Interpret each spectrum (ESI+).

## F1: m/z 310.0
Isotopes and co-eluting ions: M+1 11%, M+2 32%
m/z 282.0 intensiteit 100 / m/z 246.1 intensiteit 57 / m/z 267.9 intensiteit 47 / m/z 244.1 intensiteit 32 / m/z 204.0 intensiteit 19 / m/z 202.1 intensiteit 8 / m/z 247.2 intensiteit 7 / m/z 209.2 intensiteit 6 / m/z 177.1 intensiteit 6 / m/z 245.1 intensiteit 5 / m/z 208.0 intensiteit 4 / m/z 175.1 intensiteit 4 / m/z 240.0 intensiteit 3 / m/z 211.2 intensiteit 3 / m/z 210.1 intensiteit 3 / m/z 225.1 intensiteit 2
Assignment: Reads as inorganic or metal-containing ion. This scan alone may not settle the call. Elutes at 56.7 min. CE 35.

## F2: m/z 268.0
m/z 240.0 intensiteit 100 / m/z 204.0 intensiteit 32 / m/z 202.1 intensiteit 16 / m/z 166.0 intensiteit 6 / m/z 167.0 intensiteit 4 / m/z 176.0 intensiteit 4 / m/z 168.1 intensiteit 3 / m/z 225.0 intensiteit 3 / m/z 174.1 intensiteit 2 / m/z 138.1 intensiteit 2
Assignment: Reads as inorganic or metal-containing ion. This scan alone may not settle the call. Elutes at 56.7 min. CE 35.

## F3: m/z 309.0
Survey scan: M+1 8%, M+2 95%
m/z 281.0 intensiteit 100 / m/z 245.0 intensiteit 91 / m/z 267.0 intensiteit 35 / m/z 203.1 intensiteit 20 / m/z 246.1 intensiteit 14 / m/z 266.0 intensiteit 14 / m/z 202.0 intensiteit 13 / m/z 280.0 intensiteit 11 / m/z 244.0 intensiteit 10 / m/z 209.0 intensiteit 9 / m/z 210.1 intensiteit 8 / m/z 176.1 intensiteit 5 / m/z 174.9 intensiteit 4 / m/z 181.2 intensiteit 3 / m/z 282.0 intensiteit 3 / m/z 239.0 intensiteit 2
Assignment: Reads as siloxane background ion. This scan alone may not settle the call. Elutes at 56.7 min. CE 35.

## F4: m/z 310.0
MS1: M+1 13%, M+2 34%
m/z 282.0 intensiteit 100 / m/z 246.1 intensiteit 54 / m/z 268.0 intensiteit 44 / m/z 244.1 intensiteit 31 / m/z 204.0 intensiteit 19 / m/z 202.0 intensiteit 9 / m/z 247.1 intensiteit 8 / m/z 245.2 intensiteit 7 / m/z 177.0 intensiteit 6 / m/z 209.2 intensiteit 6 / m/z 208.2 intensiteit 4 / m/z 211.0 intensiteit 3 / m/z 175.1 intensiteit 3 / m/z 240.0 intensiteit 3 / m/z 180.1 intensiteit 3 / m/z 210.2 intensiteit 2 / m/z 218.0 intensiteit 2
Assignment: Reads as inorganic or metal-containing ion. This scan alone may not settle the call. Elutes at 56.7 min. CE 35.

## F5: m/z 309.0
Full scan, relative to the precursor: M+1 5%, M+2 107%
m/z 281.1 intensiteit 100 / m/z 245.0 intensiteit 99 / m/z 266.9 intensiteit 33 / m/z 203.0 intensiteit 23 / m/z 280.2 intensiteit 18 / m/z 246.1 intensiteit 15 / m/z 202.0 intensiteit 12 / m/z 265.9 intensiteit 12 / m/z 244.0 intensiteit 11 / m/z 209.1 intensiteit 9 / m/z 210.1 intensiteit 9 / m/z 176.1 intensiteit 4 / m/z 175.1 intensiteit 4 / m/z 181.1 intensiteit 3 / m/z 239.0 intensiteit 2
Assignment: Reads as siloxane background ion. This scan alone may not settle the call. Elutes at 56.8 min. CE 35.

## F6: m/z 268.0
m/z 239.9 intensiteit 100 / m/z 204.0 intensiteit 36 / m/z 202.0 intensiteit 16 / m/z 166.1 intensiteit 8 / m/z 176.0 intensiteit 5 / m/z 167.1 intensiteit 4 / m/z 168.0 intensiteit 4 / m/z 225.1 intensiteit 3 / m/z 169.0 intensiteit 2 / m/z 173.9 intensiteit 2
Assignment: Reads as inorganic or metal-containing ion. This scan alone may not settle the call. Elutes at 56.8 min. CE 35.

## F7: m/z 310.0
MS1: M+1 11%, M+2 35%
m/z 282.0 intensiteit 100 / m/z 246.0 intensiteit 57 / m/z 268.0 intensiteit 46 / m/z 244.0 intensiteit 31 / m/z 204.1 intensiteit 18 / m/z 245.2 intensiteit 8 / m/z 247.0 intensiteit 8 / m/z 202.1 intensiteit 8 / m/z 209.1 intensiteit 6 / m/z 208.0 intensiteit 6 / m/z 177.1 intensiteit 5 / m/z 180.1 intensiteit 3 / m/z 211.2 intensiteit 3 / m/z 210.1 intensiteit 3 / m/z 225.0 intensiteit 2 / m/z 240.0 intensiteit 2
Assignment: Reads as inorganic or metal-containing ion. This scan alone may not settle the call. Elutes at 56.8 min. CE 35.

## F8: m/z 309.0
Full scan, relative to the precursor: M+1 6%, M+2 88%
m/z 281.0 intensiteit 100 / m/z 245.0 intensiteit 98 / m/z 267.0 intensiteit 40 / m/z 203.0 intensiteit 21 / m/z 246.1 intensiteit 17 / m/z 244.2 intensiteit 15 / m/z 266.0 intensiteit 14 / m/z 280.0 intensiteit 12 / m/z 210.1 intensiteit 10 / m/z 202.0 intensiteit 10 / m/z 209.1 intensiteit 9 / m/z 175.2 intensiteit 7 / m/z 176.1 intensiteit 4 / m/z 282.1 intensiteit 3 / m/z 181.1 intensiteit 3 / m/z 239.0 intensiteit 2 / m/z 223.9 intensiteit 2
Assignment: Reads as siloxane background ion. This scan alone may not settle the call. Elutes at 56.8 min. CE 35.

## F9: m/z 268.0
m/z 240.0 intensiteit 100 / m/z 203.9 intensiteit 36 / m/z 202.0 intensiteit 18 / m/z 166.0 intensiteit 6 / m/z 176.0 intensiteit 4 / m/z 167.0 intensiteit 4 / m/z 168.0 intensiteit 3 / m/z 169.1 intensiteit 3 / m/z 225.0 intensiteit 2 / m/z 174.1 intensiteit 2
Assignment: Reads as inorganic or metal-containing ion. This scan alone may not settle the call. Elutes at 56.8 min. CE 35.

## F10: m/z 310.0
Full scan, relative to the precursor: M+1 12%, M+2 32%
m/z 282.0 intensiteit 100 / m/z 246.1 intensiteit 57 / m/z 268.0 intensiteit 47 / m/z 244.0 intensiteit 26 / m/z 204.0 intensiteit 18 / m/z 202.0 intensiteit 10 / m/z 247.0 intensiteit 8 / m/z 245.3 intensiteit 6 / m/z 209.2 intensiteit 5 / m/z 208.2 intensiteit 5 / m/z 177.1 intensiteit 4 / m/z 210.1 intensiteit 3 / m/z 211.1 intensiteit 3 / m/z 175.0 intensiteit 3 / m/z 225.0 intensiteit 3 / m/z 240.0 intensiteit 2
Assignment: Reads as inorganic or metal-containing ion. This scan alone may not settle the call. Elutes at 56.8 min. CE 35.

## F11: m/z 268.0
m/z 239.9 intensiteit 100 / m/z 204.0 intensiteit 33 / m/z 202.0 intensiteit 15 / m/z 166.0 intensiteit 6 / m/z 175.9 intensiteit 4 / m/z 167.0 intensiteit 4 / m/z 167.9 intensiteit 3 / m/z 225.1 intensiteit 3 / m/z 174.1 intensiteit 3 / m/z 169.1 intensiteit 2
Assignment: Reads as inorganic or metal-containing ion. This scan alone may not settle the call. Elutes at 56.8 min. CE 35.

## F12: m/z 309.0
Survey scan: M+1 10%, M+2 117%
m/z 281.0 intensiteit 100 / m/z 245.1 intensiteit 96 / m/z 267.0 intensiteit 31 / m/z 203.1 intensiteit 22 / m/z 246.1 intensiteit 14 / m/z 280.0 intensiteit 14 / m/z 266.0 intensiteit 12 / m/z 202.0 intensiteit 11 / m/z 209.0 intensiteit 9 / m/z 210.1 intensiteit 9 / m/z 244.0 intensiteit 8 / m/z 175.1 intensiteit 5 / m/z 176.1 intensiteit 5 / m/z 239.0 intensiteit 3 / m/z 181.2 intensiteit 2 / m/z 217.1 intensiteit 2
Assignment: Reads as siloxane background ion. This scan alone may not settle the call. Elutes at 56.8 min. CE 35.

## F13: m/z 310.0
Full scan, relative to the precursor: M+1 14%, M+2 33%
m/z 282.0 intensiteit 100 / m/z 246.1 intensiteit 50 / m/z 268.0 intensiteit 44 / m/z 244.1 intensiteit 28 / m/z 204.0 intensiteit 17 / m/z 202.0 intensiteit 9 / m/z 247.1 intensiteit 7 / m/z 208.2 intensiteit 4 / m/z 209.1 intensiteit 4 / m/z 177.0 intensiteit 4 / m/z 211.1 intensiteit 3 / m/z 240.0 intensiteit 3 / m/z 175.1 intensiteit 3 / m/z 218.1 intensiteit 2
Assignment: Reads as inorganic or metal-containing ion. This scan alone may not settle the call. Elutes at 56.8 min. CE 35.

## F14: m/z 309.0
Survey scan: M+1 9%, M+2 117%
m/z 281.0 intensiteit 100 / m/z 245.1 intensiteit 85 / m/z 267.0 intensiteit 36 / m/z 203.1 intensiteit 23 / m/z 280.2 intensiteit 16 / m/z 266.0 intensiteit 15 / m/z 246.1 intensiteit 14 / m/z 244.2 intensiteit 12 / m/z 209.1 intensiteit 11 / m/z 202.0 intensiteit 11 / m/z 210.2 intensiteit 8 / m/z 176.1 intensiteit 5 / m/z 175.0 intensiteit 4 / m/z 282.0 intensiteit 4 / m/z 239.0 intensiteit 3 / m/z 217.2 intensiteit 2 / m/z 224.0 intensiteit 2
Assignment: Reads as siloxane background ion. This scan alone may not settle the call. Elutes at 56.8 min. CE 35.

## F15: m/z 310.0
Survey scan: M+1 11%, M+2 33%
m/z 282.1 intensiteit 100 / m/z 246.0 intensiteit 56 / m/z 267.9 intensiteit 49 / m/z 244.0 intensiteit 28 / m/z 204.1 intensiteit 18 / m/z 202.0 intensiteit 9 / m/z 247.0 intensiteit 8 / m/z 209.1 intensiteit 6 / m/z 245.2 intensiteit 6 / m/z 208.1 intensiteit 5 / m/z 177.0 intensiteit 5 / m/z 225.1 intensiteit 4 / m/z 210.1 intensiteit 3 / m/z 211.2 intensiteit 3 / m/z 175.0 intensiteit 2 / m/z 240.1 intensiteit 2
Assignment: Reads as inorganic or metal-containing ion. This scan alone may not settle the call. Elutes at 56.9 min. CE 35.

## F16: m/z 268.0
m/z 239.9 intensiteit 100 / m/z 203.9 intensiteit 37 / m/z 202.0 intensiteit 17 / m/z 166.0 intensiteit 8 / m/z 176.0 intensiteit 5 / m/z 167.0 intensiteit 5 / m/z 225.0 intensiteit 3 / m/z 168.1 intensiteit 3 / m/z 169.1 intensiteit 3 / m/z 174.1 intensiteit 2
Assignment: Reads as inorganic or metal-containing ion. This scan alone may not settle the call. Elutes at 56.9 min. CE 35.

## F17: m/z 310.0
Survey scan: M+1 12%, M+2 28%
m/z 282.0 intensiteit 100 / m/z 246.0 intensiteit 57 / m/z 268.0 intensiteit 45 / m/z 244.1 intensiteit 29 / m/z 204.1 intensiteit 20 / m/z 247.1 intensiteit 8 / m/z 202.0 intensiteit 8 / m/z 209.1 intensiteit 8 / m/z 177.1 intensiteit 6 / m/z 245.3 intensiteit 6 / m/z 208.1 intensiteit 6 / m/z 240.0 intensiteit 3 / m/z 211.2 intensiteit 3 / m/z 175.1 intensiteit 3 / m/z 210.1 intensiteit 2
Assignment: Reads as inorganic or metal-containing ion. This scan alone may not settle the call. Elutes at 56.9 min. CE 35.

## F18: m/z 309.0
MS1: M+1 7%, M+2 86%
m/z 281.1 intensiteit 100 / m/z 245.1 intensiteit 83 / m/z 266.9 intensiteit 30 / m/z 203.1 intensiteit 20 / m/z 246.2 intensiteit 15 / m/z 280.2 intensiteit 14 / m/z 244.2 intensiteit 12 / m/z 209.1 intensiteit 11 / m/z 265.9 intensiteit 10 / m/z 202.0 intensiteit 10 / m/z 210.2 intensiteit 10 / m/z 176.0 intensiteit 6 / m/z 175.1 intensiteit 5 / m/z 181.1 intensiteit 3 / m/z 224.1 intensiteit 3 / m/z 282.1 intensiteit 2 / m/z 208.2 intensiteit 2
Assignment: Reads as siloxane background ion. This scan alone may not settle the call. Elutes at 56.9 min. CE 35.

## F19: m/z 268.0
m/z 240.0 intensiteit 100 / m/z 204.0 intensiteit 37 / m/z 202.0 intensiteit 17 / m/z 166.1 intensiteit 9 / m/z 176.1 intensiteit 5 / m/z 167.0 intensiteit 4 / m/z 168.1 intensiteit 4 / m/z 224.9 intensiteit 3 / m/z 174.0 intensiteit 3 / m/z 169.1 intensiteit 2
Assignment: Reads as inorganic or metal-containing ion. This scan alone may not settle the call. Elutes at 56.9 min. CE 35.

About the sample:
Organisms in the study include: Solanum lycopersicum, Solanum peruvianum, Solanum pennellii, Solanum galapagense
Acquired on: LTQ-FT (Thermo Fisher Scientific)
Sample: cultivar: Micro-Tom; organism: Solanum lycopersicum; tissue: fruit
Study: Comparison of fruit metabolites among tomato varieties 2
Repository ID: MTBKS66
